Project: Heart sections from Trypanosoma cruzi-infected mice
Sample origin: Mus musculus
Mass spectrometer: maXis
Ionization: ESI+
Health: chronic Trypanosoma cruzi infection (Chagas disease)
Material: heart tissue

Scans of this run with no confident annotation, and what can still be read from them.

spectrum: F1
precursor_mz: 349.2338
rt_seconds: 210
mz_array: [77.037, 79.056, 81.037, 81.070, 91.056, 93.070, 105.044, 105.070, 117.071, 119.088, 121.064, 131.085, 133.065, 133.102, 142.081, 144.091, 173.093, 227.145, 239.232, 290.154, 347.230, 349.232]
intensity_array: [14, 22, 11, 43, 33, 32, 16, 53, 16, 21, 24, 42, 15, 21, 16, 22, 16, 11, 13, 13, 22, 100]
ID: By mass alone: 131.085 C10H11+, 117.071 C9H9+, 105.070 C8H9+, 105.044 C6H5N2+, 93.070 C7H9+, 81.070 C6H9+. No formula scored well. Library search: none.

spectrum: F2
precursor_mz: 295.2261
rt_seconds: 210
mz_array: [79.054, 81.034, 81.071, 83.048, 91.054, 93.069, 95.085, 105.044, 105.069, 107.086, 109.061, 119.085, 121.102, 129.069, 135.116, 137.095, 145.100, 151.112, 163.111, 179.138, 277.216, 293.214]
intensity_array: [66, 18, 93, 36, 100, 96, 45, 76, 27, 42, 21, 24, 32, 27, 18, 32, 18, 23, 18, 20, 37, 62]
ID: Composition C18H31O3+; not identified further. This scan alone may not settle the call.
Peak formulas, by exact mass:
- m/z 79.054 C6H7+
- m/z 81.034 C5H5O+
- m/z 81.071 C6H9+
- m/z 83.048 C5H7O+
- m/z 91.054 C7H7+
- m/z 93.069 C7H9+
- m/z 95.085 C7H11+
- m/z 105.069 C8H9+
- m/z 107.086 C8H11+
- m/z 119.085 C9H11+
- m/z 121.102 C9H13+
- m/z 129.069 C10H9+
- m/z 137.095 C9H13O+
- m/z 145.100 C11H13+
- m/z 151.112 C10H15O+
- m/z 163.111 C11H15O+
- m/z 277.216 C18H29O2+

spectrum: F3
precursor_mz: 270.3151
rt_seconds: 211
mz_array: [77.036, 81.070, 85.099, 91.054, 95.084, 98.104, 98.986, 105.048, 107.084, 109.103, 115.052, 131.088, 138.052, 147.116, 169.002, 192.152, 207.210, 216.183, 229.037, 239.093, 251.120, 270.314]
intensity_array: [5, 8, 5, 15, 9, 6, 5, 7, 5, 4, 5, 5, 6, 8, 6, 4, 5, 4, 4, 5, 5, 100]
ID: Tentative composition C18H40N+.

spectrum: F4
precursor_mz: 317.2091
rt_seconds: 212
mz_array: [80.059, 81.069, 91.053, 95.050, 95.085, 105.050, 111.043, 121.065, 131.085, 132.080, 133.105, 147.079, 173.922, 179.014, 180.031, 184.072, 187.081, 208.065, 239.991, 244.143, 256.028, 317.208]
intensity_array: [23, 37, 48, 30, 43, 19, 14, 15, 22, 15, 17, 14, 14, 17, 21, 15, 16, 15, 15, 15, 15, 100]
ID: By mass alone: 131.085 C10H11+, 121.065 C8H9O+, 95.085 C7H11+. No formula scored well. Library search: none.

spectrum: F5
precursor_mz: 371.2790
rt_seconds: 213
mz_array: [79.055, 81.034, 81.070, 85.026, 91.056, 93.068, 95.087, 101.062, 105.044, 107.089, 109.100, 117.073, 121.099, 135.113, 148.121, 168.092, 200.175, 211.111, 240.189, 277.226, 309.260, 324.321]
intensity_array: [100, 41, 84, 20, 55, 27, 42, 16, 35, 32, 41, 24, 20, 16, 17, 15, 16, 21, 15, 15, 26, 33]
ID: Tentative composition C21H39O5+. Some main peaks are unassigned, so the spectrum may be mixed.

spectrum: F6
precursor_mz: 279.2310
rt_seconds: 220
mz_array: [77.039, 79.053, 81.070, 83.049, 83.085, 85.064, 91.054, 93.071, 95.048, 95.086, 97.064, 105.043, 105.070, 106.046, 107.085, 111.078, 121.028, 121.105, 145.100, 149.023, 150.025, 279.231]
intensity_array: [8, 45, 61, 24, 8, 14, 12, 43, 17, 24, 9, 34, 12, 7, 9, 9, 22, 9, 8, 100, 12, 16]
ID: Composition C18H31O2+; not identified further.
Peak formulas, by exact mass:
- m/z 77.039 C6H5+
- m/z 79.053 C6H7+
- m/z 81.070 C6H9+
- m/z 83.049 C5H7O+
- m/z 83.085 C6H11+
- m/z 85.064 C5H9O+
- m/z 91.054 C7H7+
- m/z 93.071 C7H9+
- m/z 95.048 C6H7O+
- m/z 95.086 C7H11+
- m/z 97.064 C6H9O+
- m/z 105.070 C8H9+
- m/z 107.085 C8H11+
- m/z 279.231 C18H31O2+ precursor

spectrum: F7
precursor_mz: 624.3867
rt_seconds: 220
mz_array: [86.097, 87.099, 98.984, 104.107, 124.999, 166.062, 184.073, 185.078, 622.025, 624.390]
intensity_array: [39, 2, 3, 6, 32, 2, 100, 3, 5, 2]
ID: Tentatively the lipid PC 22:1;O2 (C30H58NO10P, [M+H]+).
Peak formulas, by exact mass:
- m/z 86.097 C5H12N+
- m/z 104.107 C5H14NO+
- m/z 124.999 C2H6O4P+
- m/z 184.073 C5H15NO4P+
- m/z 624.390 C30H59NO10P+ precursor

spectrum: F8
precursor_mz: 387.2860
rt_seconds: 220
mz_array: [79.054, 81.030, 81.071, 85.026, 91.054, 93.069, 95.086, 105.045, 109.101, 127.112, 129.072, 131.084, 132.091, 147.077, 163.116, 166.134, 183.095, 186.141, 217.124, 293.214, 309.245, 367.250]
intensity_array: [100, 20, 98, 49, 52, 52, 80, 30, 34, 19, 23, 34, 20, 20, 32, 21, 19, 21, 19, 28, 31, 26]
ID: By mass alone: 127.112 C8H15O+, 109.101 C8H13+, 95.086 C7H11+, 91.054 C7H7+, 81.071 C6H9+, 79.054 C6H7+. No formula scored well. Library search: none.

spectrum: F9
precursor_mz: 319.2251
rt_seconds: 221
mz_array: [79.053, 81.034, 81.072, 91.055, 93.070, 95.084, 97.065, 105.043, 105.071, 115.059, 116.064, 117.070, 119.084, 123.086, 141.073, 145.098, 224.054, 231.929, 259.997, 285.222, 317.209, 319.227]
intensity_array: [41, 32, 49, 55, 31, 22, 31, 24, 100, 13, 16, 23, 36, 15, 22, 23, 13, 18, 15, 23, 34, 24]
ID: Tentative composition C20H31O3+.

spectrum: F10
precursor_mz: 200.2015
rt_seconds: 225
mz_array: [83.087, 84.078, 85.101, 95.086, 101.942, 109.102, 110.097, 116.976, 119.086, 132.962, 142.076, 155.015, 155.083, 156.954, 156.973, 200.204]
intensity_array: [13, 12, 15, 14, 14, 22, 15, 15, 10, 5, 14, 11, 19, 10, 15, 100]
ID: By mass alone: 85.101 C6H13+, 83.087 C6H11+. No formula scored well. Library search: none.

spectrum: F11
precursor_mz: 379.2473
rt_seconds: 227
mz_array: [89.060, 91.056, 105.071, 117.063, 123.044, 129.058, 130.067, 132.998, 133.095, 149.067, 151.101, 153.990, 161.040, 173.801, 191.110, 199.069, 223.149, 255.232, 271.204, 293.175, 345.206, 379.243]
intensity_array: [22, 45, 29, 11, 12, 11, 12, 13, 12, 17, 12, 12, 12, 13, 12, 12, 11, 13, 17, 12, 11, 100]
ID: By mass alone: 89.060 C4H9O2+. No formula scored well. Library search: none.

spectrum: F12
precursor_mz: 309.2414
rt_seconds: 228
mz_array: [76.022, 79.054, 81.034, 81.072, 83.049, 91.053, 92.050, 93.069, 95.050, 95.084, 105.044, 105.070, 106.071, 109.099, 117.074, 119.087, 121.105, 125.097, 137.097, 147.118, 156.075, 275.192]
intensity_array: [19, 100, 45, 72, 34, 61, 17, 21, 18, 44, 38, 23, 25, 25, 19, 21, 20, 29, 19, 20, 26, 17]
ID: Composition C19H33O3+; not identified further. This scan alone may not settle the call.

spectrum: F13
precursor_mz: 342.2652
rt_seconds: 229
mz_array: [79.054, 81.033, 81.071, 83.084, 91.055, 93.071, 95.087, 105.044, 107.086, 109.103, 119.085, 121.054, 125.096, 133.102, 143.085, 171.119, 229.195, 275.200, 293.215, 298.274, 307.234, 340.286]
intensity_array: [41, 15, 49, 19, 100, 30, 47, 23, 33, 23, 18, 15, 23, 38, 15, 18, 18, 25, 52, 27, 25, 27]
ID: Tentative composition C19H36NO4+.

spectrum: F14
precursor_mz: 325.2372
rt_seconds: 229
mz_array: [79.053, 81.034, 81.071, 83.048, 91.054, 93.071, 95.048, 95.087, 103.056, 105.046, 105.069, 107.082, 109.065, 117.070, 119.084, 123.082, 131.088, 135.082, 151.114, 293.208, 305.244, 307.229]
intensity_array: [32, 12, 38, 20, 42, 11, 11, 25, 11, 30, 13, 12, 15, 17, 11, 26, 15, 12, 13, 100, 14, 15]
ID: Composition C19H33O4+; not identified further. This scan alone may not settle the call. Some main peaks are unassigned, so the spectrum may be mixed.

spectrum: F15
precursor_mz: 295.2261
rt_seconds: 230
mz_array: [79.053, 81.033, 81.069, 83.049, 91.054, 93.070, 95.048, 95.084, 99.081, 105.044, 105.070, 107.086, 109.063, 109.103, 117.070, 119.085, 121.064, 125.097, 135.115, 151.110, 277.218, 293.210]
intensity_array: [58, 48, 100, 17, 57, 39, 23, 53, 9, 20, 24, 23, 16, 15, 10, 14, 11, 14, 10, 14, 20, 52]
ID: Composition C18H31O3+; not identified further. This scan alone may not settle the call.
Peak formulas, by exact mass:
- m/z 81.033 C5H5O+
- m/z 81.069 C6H9+
- m/z 83.049 C5H7O+
- m/z 91.054 C7H7+
- m/z 93.070 C7H9+
- m/z 95.048 C6H7O+
- m/z 99.081 C6H11O+
- m/z 105.070 C8H9+
- m/z 107.086 C8H11+
- m/z 117.070 C9H9+
- m/z 119.085 C9H11+
- m/z 121.064 C8H9O+
- m/z 125.097 C8H13O+
- m/z 277.218 C18H29O2+

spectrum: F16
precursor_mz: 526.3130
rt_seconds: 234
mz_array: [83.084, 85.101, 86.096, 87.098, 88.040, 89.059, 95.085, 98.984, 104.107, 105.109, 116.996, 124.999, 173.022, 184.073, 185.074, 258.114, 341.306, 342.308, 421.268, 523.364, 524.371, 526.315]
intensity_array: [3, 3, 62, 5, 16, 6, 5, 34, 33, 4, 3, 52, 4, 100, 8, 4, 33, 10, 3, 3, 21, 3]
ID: Probably LPS 18:0, C24H48NO9P, as [M+H]+.
Peak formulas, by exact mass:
- m/z 86.096 C5H12N+
- m/z 88.040 C3H6NO2+
- m/z 89.059 C4H9O2+
- m/z 95.085 C7H11+
- m/z 98.984 H4O4P+
- m/z 104.107 C5H14NO+
- m/z 124.999 C2H6O4P+
- m/z 184.073 C5H15NO4P+
- m/z 341.306 C21H41O3+
- m/z 526.315 C24H49NO9P+ precursor

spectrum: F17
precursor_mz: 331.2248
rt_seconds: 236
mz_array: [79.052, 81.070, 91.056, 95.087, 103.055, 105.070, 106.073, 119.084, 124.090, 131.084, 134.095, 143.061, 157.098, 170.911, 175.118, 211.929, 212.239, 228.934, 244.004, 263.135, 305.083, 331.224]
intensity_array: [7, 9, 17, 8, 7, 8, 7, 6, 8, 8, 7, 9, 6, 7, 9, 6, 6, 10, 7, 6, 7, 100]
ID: By mass alone: 105.070 C8H9+, 103.055 C8H7+, 81.070 C6H9+. No formula scored well. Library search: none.

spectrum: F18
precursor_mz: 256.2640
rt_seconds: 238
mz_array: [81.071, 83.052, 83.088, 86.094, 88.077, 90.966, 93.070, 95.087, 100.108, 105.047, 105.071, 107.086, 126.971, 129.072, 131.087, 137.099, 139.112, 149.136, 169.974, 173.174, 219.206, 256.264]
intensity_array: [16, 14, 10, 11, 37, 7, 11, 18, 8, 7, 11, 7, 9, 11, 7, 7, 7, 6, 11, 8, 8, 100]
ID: Composition C16H34NO+; not identified further. This scan alone may not settle the call.

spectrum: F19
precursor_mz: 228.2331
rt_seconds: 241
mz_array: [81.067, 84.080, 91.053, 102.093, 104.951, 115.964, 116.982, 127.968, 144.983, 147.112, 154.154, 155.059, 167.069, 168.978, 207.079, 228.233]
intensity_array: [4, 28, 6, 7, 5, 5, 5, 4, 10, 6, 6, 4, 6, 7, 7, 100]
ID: Composition C14H30NO+; not identified further. This scan alone may not settle the call.

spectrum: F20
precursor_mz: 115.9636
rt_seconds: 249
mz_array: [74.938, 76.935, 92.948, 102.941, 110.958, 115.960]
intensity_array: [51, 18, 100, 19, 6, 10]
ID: Likely inorganic or metal-containing ion.

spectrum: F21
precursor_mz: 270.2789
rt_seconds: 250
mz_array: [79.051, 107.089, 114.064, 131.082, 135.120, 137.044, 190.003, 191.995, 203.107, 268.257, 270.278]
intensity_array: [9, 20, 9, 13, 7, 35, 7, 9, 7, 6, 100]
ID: Tentative composition C17H36NO+. This scan alone may not settle the call.

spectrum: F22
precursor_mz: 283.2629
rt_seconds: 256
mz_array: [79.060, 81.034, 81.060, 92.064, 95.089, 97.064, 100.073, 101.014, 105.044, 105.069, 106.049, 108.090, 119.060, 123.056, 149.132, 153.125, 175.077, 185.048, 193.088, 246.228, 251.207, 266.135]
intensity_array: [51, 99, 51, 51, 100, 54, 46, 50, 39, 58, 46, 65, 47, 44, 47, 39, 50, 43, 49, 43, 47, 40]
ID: Tentative composition C18H35O2+. Some main peaks are unassigned, so the spectrum may be mixed.
